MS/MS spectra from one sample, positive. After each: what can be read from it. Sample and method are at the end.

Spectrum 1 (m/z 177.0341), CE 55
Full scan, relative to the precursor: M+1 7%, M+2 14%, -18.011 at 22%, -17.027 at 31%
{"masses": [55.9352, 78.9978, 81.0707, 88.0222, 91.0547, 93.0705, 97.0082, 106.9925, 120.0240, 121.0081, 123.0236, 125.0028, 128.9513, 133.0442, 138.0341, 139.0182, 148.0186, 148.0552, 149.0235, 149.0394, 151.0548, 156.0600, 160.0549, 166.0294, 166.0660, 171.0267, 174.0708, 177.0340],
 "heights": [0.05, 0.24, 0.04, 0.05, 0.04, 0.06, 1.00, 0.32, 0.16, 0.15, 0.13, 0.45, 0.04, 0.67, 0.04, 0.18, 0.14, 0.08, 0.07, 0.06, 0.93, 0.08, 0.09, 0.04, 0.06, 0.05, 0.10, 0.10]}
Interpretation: Precursor loses CO2 to 133.0442. Formula: undetermined. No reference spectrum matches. Observed at 104 s.

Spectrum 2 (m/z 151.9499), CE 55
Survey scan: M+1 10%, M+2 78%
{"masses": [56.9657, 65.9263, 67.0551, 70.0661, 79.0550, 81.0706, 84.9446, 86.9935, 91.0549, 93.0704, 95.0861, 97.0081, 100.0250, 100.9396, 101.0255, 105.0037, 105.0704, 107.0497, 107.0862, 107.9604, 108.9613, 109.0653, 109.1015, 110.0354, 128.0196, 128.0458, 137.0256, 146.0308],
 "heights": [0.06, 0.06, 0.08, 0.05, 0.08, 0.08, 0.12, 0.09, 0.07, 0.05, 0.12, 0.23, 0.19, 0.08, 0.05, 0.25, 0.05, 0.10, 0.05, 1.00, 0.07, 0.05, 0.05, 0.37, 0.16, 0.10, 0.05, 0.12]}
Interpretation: Precursor loses CO2 to 107.9604. Formula: undetermined. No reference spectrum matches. Observed at 100 s.

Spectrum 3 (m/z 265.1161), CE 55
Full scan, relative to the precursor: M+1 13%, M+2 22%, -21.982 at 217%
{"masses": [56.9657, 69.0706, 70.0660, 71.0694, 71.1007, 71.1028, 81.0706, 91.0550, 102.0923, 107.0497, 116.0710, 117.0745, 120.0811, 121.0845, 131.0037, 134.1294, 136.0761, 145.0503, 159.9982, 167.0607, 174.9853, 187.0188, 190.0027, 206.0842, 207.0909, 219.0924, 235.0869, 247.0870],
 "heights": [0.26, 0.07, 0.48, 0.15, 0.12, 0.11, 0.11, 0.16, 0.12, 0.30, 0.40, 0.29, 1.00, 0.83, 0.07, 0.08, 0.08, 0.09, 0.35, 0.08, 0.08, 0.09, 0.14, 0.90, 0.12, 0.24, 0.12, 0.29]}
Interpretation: The ion is C11H18N2NaO4+. Another ion of the same compound would help confirm this. Observed at 84 s.

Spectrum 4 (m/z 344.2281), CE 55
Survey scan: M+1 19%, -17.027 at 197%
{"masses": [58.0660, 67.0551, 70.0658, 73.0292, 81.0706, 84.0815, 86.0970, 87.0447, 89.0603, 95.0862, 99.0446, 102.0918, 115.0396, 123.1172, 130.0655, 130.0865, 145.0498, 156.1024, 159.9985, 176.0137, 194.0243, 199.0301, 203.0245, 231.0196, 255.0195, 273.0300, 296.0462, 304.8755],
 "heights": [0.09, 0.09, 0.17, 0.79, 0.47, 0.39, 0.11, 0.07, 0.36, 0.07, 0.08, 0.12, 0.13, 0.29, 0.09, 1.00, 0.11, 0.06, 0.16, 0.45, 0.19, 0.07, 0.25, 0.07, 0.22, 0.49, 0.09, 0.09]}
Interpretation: Best ion formula, uncertain: C14H34NO8+. The call may need more than this one scan. Observed at 76 s.
Fragment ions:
  156.1024 C8H14NO2+ (loss of C6H20O6)
  145.0498 C6H9O4+ (loss of C8H25NO4)
  123.1172 C9H15+
  115.0396 C5H7O3+
  99.0446 C5H7O2+
  95.0862 C7H11+
  89.0603 C4H9O2+
  87.0447 C4H7O2+
  81.0706 C6H9+
  73.0292 C3H5O2+
  67.0551 C5H7+

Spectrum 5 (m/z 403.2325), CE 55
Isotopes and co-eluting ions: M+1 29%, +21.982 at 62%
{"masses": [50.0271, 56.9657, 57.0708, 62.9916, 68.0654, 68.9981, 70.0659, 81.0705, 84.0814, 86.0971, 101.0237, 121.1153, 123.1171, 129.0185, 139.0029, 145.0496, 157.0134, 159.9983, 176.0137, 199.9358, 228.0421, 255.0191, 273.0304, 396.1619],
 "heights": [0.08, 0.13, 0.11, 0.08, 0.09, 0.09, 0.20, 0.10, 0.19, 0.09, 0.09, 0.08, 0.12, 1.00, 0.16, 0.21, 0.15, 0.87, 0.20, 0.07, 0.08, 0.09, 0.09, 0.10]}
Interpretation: Low-mass fragments fit 123.1171 C9H15+, 101.0237 C4H5O3+, 86.0971 C5H12N+, 84.0814 C5H10N+, 81.0705 C6H9+, 70.0659 C4H8N+. Commonly read as 84.0814 (lysine or pipecolate immonium), 70.0659 (proline immonium), though other structures fit. Formula: undetermined. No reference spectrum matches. Observed at 82 s.

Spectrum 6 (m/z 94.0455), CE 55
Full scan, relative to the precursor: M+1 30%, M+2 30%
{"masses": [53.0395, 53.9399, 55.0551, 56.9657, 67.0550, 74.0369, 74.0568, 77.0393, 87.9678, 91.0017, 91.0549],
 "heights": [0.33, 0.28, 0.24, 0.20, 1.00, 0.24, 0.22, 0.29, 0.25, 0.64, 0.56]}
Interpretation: Formula: undetermined. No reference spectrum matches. Observed at 85 s.

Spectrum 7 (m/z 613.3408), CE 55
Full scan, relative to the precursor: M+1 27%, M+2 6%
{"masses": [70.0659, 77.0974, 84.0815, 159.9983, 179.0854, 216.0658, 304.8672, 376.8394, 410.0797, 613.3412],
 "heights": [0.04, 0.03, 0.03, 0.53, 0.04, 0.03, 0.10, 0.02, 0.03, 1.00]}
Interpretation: Low-mass fragments fit 84.0815 C5H10N+, 70.0659 C4H8N+. Formula: undetermined. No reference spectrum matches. Observed at 71 s.

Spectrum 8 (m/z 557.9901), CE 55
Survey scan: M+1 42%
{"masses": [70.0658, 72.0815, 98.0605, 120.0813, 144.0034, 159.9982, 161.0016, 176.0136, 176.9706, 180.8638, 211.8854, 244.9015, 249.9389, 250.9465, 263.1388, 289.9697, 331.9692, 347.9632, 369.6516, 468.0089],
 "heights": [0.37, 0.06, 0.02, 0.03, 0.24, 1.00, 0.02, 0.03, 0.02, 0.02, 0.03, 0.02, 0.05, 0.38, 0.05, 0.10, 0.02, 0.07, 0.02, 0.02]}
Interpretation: Low-mass fragments fit 72.0815 C4H10N+, 70.0658 C4H8N+. Commonly read as 70.0658 (proline immonium), though other structures fit. Formula: undetermined. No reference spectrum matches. Observed at 78 s.

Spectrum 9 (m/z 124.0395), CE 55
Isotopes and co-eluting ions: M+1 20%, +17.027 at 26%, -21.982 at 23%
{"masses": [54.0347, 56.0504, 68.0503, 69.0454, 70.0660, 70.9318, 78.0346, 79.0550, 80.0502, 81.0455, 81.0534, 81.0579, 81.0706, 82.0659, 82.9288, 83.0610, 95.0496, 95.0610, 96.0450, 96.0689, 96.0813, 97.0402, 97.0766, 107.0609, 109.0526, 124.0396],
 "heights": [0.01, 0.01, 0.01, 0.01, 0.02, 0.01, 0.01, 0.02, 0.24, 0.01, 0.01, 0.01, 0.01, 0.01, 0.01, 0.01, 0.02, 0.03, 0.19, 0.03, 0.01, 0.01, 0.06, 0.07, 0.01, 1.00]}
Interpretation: Precursor loses CO to 96.0450, CO2 to 80.0502. Low-mass fragments fit 96.0450 C5H6NO+, 80.0502 C5H6N+. Formula: undetermined. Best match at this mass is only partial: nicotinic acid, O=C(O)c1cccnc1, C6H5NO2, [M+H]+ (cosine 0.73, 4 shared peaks). Observed at 70 s.

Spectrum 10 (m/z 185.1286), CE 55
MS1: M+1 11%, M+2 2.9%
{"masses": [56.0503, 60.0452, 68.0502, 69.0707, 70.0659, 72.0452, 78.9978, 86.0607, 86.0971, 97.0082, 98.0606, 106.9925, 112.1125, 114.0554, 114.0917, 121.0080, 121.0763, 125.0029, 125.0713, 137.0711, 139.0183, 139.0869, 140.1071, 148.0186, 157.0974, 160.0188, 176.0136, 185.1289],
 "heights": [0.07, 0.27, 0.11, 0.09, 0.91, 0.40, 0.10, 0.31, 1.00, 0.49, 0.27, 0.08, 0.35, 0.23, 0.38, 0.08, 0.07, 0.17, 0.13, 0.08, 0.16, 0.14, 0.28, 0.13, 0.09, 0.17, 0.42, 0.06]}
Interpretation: Best ion formula, uncertain: C9H17N2O2+. Class: Carboxylic acids and derivatives. Observed at 76 s.
Fragment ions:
  185.1289 C9H17N2O2+ precursor
  157.0974 C7H13N2O2+ (loss of C2H4)
  140.1071 C8H14NO+ (loss of CH3NO)
  139.0869 C7H11N2O+ (loss of C2H6O)
  137.0711 C7H9N2O+ (loss of C2H8O)
  125.0713 C6H9N2O+ (loss of C3H8O)
  121.0763 C7H9N2+ (loss of C2H8O2)
  114.0917 C6H12NO+ (loss of C3H5NO)
  114.0554 C5H8NO2+ (loss of C4H9N)
  112.1125 C7H14N+ (loss of C2H3NO2)
  98.0606 C5H8NO+ (loss of C4H9NO)
  86.0971 C5H12N+ (loss of C4H5NO2)
  86.0607 C4H8NO+ (loss of C5H9NO)
  72.0452 C3H6NO+ (loss of C6H11NO)
  70.0659 C4H8N+ (loss of C5H9NO2)
  69.0707 C5H9+ (loss of C4H8N2O2)
  68.0502 C4H6N+ (loss of C5H11NO2)
  60.0452 C2H6NO+ (loss of C7H11NO)
  56.0503 C3H6N+ (loss of C6H11NO2)

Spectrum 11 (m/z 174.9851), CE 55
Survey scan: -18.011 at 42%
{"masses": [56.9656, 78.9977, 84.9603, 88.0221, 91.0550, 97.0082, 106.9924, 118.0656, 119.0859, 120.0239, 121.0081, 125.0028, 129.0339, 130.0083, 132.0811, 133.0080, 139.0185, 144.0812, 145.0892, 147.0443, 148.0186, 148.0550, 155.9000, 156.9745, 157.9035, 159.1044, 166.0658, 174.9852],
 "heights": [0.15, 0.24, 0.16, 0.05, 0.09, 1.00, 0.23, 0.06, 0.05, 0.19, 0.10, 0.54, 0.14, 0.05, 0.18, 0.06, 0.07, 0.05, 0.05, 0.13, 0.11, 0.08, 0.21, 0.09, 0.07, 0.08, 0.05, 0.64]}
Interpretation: Formula: undetermined. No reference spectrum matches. Observed at 112 s.

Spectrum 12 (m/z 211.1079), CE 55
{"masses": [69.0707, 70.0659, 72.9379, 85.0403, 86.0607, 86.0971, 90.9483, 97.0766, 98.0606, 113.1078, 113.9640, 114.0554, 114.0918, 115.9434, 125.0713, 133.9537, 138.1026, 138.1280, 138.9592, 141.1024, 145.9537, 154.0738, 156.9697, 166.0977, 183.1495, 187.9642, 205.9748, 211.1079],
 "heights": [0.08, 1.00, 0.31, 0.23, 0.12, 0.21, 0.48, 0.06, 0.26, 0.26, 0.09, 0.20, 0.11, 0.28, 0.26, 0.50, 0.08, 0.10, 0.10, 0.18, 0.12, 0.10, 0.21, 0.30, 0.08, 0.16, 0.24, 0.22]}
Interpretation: Best ion formula, uncertain: C10H15N2O3+. The spectrum may be mixed. Observed at 67 s.
Structure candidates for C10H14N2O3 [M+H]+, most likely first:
  Cyclic-Pro-hyp, O=C1C2CC(O)CN2C(=O)C2CCCN12, p=21%
  not listed, p=79%
Fragment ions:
  211.1079 C10H15N2O3+ precursor
  141.1024 C7H13N2O+ (loss of C3H2O2)
  125.0713 C6H9N2O+ (loss of C4H6O2)
  114.0918 C6H12NO+ (loss of C4H3NO2)
  114.0554 C5H8NO2+ (loss of C5H7NO)
  113.1078 C6H13N2+ (loss of C4H2O3)
  98.0606 C5H8NO+ (loss of C5H7NO2)
  97.0766 C5H9N2+ (loss of C5H6O3)
  86.0971 C5H12N+ (loss of C5H3NO3)
  86.0607 C4H8NO+ (loss of C6H7NO2)
  85.0403 C3H5N2O+ (loss of C7H10O2)
  70.0659 C4H8N+ (loss of C6H7NO3)
  69.0707 C5H9+ (loss of C5H6N2O3)

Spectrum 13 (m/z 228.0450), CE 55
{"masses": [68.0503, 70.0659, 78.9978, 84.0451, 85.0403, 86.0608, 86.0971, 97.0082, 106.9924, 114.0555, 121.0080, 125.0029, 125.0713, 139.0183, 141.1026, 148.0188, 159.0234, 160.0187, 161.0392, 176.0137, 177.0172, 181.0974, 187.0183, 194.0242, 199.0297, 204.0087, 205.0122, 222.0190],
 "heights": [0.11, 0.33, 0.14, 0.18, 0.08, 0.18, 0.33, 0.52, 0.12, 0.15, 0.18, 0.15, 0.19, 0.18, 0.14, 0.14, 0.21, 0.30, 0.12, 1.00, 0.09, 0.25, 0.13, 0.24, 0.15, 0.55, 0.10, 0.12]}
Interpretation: Low-mass fragments fit 125.0713 C6H9N2O+, 114.0555 C5H8NO2+, 86.0608 C4H8NO+, 85.0403 C3H5N2O+, 84.0451 C4H6NO+, 70.0659 C4H8N+, 68.0503 C4H6N+. Commonly read as 84.0451 (glutamate or glutamine fragment), 70.0659 (proline immonium), though other structures fit. Formula: undetermined. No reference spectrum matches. The spectrum may be mixed. Observed at 105 s.

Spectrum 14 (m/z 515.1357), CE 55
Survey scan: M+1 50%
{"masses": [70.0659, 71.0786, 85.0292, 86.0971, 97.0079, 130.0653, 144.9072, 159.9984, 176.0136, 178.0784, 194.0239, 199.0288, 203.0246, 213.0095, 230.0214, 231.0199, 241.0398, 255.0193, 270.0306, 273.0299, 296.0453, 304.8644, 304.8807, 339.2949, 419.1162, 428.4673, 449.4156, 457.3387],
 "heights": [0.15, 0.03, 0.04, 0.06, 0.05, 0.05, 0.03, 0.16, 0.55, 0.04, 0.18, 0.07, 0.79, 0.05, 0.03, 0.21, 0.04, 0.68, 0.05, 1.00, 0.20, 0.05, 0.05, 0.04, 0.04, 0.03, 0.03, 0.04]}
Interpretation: Low-mass fragments fit 130.0653 C9H8N+, 86.0971 C5H12N+, 70.0659 C4H8N+. Commonly read as 70.0659 (proline immonium), though other structures fit. Formula: undetermined. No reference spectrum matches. Observed at 77 s.

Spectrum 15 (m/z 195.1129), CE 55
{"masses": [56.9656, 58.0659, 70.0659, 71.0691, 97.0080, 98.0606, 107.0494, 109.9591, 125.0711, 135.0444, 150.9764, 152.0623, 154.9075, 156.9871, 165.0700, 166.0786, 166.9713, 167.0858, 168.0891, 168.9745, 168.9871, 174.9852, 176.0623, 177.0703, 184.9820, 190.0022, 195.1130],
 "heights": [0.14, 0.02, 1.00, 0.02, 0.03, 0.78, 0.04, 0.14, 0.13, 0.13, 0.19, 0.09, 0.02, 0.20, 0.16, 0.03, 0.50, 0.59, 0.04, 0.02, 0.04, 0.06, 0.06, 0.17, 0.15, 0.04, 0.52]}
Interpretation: The ion is C10H15N2O2+. The spectrum may be mixed. Observed at 131 s.

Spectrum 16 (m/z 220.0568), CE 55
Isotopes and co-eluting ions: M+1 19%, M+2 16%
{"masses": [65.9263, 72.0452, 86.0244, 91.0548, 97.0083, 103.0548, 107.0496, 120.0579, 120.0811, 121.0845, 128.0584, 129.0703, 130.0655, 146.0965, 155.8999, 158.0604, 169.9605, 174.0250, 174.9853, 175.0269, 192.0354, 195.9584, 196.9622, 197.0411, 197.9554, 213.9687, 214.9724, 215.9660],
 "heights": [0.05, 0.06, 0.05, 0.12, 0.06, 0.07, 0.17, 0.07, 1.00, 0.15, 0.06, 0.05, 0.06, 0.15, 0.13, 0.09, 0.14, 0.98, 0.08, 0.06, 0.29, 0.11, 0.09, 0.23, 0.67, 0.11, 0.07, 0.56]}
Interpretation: Low-mass fragments fit 120.0811 C8H10N+, 107.0496 C7H7O+, 91.0548 C7H7+, 86.0244 C3H4NO2+, 72.0452 C3H6NO+. Commonly read as 120.0811 (phenylalanine immonium), though other structures fit. Formula: undetermined. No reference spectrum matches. Observed at 85 s.

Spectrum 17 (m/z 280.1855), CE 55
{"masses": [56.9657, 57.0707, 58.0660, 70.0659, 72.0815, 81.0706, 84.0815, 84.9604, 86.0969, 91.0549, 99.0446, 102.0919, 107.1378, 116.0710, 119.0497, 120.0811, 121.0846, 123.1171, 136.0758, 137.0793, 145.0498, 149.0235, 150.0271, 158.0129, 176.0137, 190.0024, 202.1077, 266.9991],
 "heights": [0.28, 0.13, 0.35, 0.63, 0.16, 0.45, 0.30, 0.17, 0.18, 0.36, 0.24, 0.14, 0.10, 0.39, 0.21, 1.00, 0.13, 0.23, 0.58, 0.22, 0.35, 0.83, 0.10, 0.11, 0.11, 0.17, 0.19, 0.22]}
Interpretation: Low-mass fragments fit 123.1171 C9H15+, 120.0811 C8H10N+, 116.0710 C5H10NO2+, 102.0919 C5H12NO+, 91.0549 C7H7+, 86.0969 C5H12N+, 84.0815 C5H10N+, 81.0706 C6H9+, 72.0815 C4H10N+, 70.0659 C4H8N+. Commonly read as 120.0811 (phenylalanine immonium), 91.0549 (benzyl or tropylium), 86.0969 (leucine or isoleucine immonium), though other structures fit. Formula: undetermined. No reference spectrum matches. The spectrum may be mixed. Observed at 82 s.

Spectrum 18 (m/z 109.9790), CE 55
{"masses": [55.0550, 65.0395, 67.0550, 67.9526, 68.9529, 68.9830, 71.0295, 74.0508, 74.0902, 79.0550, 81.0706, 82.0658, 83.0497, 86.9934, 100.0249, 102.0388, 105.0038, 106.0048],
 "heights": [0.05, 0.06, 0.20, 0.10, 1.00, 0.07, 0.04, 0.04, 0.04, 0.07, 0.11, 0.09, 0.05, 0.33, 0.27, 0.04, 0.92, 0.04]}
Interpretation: Formula: undetermined. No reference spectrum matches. The spectrum may be mixed. Observed at 109 s.

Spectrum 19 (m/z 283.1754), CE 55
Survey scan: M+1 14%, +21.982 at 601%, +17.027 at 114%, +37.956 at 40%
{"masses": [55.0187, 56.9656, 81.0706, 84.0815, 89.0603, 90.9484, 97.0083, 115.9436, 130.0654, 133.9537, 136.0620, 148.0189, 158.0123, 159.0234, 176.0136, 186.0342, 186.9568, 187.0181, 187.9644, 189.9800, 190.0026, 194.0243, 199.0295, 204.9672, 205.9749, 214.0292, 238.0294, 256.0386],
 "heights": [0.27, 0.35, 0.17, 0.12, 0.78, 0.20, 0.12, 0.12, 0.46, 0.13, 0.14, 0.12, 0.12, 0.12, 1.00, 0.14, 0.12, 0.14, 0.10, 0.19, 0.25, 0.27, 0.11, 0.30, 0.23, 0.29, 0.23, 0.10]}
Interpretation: Low-mass fragments fit 89.0603 C4H9O2+, 84.0815 C5H10N+, 81.0706 C6H9+. Commonly read as 89.0603 (polyethylene glycol unit), though other structures fit. Formula: undetermined. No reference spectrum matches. Observed at 79 s.

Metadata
Sample origin: Bacteroides fragilis
MS platform: Thermo Q-Exactive HF
Preparation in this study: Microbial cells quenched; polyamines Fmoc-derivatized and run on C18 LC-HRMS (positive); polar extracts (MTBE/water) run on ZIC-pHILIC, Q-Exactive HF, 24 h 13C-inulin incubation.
Time: 24 h
Method: Fmoc-derivatization-LC-HRMS
Treatment: 13C-labelled inulin tracer
Strain: ATCC 25285
Material: microbial cells
Study: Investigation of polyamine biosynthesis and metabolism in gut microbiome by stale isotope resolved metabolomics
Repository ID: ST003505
